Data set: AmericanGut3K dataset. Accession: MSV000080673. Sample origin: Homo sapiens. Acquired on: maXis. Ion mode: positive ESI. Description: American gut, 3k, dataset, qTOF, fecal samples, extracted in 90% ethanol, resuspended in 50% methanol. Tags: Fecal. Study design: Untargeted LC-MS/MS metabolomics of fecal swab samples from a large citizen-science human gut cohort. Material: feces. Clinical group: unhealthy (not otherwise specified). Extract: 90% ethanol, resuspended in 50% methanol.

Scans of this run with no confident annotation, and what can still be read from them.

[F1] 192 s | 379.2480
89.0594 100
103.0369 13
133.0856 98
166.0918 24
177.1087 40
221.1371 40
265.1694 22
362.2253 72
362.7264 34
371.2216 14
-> Best ion formula, uncertain: C22H35O5+. This scan alone may not settle the call.

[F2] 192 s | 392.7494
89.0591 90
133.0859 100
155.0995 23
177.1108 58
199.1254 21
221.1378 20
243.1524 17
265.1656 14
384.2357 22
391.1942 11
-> By mass alone: 133.0859 C6H13O3+, 89.0591 C4H9O2+.

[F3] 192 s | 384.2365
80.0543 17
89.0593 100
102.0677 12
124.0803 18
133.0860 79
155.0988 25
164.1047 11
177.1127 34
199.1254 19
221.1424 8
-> Best ion formula, uncertain: C20H34NO6+. This scan alone may not settle the call. (p = 0.83).
Peak formulas, by exact mass: 177.1127 = C8H17O4+ | 133.0860 = C6H13O3+ | 89.0593 = C4H9O2+

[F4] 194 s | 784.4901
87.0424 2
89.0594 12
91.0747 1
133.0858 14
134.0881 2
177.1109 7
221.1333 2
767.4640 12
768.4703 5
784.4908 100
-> [M+NH4]+ of C34H70O18, probably HO-PEG17-OH, OCCOCCOCCOCCOCCOCCOCCOCCOCCOCCOCCOCCOCCOCCOCCOCCOCCO. Class: Organooxygen compounds. (p = 0.78).
Chance of each structure for C34H70O18 [M+NH4]+: HO-PEG17-OH, OCCOCCOCCOCCOCCOCCOCCOCCOCCOCCOCCOCCOCCOCCOCCOCCOCCO (0.78) | not listed (0.22)
Peak formulas, by exact mass: 784.4908 = C34H74NO18+ precursor | 767.4640 = C34H71O18+ | 221.1333 = C17H17+ | 177.1109 = C8H17O4+ (piece *CCOCCOCCOCCO) | 133.0858 = C6H13O3+ (piece *CCOCCOCCO) | 91.0747 = C4H11O2+ (piece *CCOCCO) | 89.0594 = C4H9O2+ (piece *CCOCCO)

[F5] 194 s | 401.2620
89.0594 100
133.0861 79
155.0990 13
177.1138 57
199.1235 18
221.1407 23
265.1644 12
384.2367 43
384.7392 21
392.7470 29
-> Best ion formula, uncertain: C20H37N2O6+. This scan alone may not settle the call. (p = 0.62).
Peak formulas, by exact mass: 384.2367 = C20H34NO6+ | 265.1644 = C12H25O6+ | 221.1407 = C13H19NO2+• | 199.1235 = C13H15N2+ | 177.1138 = C11H15NO+• | 133.0861 = C6H13O3+ | 89.0594 = C4H9O2+

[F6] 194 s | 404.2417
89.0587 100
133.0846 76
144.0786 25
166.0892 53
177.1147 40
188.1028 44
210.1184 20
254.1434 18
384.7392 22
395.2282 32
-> By mass alone: 89.0587 C4H9O2+.

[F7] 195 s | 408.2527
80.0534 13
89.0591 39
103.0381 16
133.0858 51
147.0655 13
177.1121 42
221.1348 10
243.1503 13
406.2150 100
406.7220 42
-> By mass alone: 103.0381 C4H7O3+, 89.0591 C4H9O2+.

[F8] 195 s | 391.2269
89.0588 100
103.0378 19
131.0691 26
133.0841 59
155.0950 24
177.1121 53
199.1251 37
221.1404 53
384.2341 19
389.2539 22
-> Probably not a sample metabolite as such: magnesium adduct ion, MgC14H36N2O7Na+. (p = 0.58)

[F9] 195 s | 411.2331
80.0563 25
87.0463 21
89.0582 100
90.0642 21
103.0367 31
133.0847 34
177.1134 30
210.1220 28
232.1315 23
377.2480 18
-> No confident match or formula.

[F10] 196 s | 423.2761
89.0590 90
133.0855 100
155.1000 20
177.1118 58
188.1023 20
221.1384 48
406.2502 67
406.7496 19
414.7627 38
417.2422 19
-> Mass differences fit NH3 to 406.2502. By mass alone: 89.0590 C4H9O2+.

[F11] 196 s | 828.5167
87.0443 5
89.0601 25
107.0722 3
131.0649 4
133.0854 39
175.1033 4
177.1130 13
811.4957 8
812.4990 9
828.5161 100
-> [M+NH4]+ of C36H74O19; best candidate, uncertain: OCCOCCOCCOCCOCCOCCOCCOCCOCCOCCOCCOCCOCCOCCOCCOCCOCCOCCO. This scan alone may not settle the call. (p = 0.68).
Chance of each structure for C36H74O19 [M+NH4]+: OCCOCCOCCOCCOCCOCCOCCOCCOCCOCCOCCOCCOCCOCCOCCOCCOCCOCCO (0.68) | not listed (0.32)
Peak formulas, by exact mass: 828.5161 = C36H78NO19+ precursor | 133.0854 = C6H13O3+ | 89.0601 = C4H9O2+ | 87.0443 = C4H7O2+

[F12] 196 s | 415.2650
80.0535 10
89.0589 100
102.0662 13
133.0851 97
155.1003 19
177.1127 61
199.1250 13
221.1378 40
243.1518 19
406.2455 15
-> By mass alone: 89.0589 C4H9O2+.

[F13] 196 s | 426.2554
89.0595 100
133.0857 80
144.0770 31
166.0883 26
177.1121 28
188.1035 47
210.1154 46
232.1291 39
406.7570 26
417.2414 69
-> By mass alone: 89.0595 C4H9O2+.

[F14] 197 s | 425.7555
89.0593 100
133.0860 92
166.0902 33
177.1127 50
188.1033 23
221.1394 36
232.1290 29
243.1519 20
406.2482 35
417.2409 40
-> By mass alone: 133.0860 C6H13O3+, 89.0593 C4H9O2+.

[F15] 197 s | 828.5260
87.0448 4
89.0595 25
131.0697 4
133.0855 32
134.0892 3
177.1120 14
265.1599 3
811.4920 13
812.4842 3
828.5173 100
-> By mass alone: 89.0595 C4H9O2+, 87.0448 C4H7O2+.
